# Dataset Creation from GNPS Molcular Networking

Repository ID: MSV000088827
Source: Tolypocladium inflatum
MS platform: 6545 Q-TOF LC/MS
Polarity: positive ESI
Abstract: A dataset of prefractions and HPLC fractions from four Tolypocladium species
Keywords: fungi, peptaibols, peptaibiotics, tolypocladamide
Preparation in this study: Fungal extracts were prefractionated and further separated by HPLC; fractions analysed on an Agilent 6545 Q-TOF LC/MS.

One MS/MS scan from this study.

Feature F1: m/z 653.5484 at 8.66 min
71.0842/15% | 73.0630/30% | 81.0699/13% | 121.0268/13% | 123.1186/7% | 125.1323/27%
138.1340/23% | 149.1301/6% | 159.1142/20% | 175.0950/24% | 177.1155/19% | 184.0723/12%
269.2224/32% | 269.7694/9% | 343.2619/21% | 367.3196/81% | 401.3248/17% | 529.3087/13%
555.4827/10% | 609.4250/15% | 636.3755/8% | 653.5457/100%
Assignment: Ion formula probably C43H73O4+.
